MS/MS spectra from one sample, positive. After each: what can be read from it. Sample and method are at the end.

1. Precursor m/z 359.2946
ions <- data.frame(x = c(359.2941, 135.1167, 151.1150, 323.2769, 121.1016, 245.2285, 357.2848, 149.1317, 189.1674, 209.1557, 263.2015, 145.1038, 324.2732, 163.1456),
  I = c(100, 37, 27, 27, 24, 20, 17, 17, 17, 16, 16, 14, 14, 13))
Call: Composition C24H39O2+; not identified further. Observed at 455 s.

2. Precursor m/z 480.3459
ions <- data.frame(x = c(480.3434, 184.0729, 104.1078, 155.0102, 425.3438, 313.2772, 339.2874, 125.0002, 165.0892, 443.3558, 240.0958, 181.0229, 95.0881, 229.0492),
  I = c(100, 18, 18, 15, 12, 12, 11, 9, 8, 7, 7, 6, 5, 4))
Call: Tentative composition C24H51NO6P+. Observed at 454 s.

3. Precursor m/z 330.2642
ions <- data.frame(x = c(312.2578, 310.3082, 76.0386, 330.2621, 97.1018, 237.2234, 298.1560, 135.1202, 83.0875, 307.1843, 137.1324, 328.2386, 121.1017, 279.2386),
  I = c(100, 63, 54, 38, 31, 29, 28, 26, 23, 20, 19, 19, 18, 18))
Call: Composition C18H36NO4+; not identified further. Much of the strong signal is not assigned to this ion. Observed at 454 s.

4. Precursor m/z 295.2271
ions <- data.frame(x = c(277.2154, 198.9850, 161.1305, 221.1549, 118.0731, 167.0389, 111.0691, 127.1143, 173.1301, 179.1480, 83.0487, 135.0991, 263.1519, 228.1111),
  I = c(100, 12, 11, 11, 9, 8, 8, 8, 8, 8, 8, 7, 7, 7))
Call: Tentative composition C18H31O3+. Confidence 0.88. Observed at 452 s.
Fragment ions: 83.0487 C5H7O+; 277.2154 C18H29O2+ (H2O lost)

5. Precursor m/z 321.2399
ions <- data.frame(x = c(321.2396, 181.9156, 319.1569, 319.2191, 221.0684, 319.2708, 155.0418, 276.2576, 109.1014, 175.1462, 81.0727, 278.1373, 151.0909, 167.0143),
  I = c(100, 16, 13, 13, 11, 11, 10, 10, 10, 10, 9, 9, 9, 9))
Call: Tentative composition C18H34NaO3+. This scan alone may not settle the call. Observed at 448 s.

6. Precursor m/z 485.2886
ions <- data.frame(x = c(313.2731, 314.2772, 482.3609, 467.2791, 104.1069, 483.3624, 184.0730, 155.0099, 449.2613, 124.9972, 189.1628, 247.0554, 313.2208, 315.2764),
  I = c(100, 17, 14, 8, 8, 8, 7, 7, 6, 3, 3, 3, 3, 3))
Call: Tentatively the lipid LPG 16:0 (C22H45O9P, [M+H]+). This scan alone may not settle the call. Confidence 0.67. Observed at 450 s.
Fragment ions: 155.0099 C3H8O5P+; 313.2731 C19H37O3+

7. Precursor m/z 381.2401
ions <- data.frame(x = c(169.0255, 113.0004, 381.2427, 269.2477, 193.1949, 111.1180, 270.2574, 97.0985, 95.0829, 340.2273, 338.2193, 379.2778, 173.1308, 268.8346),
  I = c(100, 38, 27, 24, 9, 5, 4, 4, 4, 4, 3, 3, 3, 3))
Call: Ranked ion formulas (unconfirmed): C18H38O6P+, score 0.45. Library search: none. Observed at 454 s.

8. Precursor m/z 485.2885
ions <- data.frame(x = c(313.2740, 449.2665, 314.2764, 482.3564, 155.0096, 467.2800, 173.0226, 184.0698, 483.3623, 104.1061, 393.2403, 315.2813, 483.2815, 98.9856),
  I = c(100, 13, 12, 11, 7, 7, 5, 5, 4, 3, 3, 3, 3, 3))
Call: Likely the lipid LPG 16:0 (C22H45O9P, [M+H]+). Confidence 0.89. Observed at 453 s.
Fragment ions: 155.0096 C3H8O5P+; 313.2740 C19H37O3+; 449.2665 C22H42O7P+ (2 H2O lost)

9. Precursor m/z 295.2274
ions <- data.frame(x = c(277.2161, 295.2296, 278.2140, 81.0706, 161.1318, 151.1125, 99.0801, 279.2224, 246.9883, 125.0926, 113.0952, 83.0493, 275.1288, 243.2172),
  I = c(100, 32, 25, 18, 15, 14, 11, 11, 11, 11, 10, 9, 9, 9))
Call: Tentative composition C18H31O3+. Confidence 0.90. Observed at 455 s.
Fragment ions: 81.0706 C6H9+; 83.0493 C5H7O+; 99.0801 C6H11O+; 113.0952 C7H13O+; 151.1125 C10H15O+; 161.1318 C12H17+; 277.2161 C18H29O2+ (H2O lost); 295.2296 precursor

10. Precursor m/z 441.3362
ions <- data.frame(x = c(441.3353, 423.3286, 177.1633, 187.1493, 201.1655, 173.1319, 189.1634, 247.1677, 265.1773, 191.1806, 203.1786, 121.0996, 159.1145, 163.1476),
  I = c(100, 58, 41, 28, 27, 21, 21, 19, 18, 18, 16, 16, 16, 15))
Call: Tentative composition C29H45O3+. This scan alone may not settle the call. Observed at 456 s.

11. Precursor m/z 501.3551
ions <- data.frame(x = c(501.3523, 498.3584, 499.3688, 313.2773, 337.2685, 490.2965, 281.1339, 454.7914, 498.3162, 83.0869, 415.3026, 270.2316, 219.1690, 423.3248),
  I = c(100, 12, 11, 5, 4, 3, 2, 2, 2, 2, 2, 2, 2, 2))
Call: Tentative composition C29H50NaO5+. This ion alone may not settle the call. Observed at 453 s.

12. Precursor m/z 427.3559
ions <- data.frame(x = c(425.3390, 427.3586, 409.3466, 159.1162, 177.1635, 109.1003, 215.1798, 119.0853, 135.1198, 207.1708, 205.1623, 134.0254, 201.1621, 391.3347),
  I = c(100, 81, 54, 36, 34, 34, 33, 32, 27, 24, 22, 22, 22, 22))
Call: Tentative composition C29H47O2+. Observed at 453 s.

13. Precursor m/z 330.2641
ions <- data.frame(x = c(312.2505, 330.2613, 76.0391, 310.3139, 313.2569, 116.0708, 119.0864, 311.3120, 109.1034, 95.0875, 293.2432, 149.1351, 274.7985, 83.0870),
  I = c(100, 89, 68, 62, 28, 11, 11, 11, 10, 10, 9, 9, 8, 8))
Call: By mass alone: 116.0708 C5H10NO2+, 76.0391 C2H6NO2+. No formula scored well. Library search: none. Observed at 453 s.

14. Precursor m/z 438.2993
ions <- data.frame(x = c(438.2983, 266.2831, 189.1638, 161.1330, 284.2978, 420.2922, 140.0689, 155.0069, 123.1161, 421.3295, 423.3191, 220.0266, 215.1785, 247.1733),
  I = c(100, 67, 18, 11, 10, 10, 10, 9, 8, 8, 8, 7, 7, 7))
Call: Composition C21H45NO6P+; not identified further. This scan alone may not settle the call. Observed at 449 s.

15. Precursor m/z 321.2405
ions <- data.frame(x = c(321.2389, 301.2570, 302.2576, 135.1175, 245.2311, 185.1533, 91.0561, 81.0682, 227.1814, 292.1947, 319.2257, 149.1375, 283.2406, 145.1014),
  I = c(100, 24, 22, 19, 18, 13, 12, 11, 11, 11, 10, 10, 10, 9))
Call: Tentative composition C18H34NaO3+. This scan alone may not settle the call. Observed at 455 s.

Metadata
Organism: Mus musculus
MS platform: maXis
Treatment: saline control
Material: cecum
Project: CalTech murine model autism study
